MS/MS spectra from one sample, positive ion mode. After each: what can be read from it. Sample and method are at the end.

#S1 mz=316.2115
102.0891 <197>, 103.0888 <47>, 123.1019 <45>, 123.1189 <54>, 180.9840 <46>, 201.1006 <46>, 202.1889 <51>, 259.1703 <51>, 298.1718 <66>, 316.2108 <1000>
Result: Tentative composition C16H30NO5+. This scan alone may not settle the call. It comes off at 142 s.

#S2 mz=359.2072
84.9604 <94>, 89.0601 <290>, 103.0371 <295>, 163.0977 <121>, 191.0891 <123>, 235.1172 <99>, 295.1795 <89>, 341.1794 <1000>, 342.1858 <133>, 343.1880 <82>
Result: Probably not a sample metabolite as such: magnesium adduct ion, MgC17H35O4S+. Estimated probability 0.81. It comes off at 145 s.

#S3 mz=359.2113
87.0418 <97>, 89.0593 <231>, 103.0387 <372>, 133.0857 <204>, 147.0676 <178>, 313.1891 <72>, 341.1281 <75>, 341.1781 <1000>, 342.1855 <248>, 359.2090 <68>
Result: Probably not a sample metabolite as such: magnesium adduct ion, MgC17H35O4S+. Estimated probability 0.81. It comes off at 145 s.

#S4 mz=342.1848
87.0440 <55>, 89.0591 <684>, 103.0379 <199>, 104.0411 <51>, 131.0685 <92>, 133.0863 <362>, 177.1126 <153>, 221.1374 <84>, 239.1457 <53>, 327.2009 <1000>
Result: Probably not a sample metabolite as such: magnesium adduct ion, MgC18H28N3S+. Estimated probability 0.64. It comes off at 144 s.

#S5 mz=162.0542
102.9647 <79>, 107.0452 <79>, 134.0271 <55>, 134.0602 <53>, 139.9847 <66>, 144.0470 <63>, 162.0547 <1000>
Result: Tentative composition C9H8NO2+. May be an in-source fragment. It comes off at 129 s.

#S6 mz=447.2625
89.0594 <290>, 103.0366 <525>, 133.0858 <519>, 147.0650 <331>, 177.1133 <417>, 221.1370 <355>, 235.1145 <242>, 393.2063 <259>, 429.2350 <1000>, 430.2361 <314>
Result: Fragments with one fitting formula: 89.0594 C4H9O2+. It comes off at 161 s.

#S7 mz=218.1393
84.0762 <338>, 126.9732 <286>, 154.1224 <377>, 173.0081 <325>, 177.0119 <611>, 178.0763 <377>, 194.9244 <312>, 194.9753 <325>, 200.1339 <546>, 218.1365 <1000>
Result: Composition C10H20NO4+; not identified further. This scan alone may not settle the call. It comes off at 122 s.

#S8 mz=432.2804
89.0589 <268> C4H9O2+ (*CCOCCO), 133.0855 <400> C6H13O3+ (*CCOCCOCCO), 177.1114 <181> C8H17O4+ (*CCOCCOCCOCCO), 221.1367 <53> C10H21O5+ (*CCOCCOCCOCCOCCO), 327.1972 <52>, 415.2534 <1000> C18H39O10+ (loss of NH3), 416.2574 <174>, 432.2806 <357> C18H42NO10+ precursor
Result: Likely Nonaethylene glycol, OCCOCCOCCOCCOCCOCCOCCOCCOCCO (C18H38O10, [M+NH4]+). Estimated probability 0.87. It comes off at 158 s.
Possible structures for C18H38O10 [M+NH4]+ (probability): Nonaethylene glycol, OCCOCCOCCOCCOCCOCCOCCOCCOCCO 0.87; something else 0.13

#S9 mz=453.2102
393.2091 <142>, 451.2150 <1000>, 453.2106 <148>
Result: Composition C18H38KO10+; not identified further. This ion alone may not settle the call. Some main peaks are unassigned, so the spectrum may be mixed. It comes off at 160 s.

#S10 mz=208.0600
162.0549 <1000> C9H8NO2+ (loss of CH2O2), 163.0593 <90>, 190.0495 <325> C10H8NO3+ (loss of H2O), 208.0583 <191> C10H10NO4+ precursor
Result: C10H10NO4+; most likely C10H9NO4 as [M+H]+. No structure assigned. This scan alone may not settle the call. Estimated probability 0.92. It comes off at 129 s.

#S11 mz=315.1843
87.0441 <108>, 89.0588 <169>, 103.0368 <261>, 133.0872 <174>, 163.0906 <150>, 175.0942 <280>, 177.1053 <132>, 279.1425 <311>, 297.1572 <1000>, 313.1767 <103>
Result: Fragments with one fitting formula: 89.0588 C4H9O2+, 87.0441 C4H7O2+. It comes off at 135 s.

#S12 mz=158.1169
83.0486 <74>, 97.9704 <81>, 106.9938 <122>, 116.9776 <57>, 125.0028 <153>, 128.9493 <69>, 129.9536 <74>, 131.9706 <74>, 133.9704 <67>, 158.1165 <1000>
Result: Composition C8H16NO2+; not identified further. This scan alone may not settle the call. It comes off at 140 s.

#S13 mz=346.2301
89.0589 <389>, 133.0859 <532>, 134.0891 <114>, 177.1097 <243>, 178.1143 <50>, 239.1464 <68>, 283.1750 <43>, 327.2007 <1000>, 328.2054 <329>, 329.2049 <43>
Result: Fragments with one fitting formula: 133.0859 C6H13O3+, 89.0589 C4H9O2+. It comes off at 144 s.

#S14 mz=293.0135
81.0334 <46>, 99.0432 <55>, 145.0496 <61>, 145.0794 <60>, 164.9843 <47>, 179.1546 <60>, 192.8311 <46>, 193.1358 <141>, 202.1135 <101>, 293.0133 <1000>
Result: Tentative composition C9H10N4NaO2S2+. This scan alone may not settle the call. It comes off at 153 s.

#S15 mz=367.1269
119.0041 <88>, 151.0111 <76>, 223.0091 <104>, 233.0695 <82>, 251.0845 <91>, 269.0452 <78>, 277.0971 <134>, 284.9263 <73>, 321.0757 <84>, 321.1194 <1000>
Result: Tentative composition C20H19N2O5+. This scan alone may not settle the call. It comes off at 134 s.

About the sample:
Organism: Homo sapiens
Acquired on: maXis impact HD
Method: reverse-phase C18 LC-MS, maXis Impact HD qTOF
Extract: 90% ethanol-water
Material: stool (fecal swab)
Data set: American Gut Phase 1 - Metabolomics
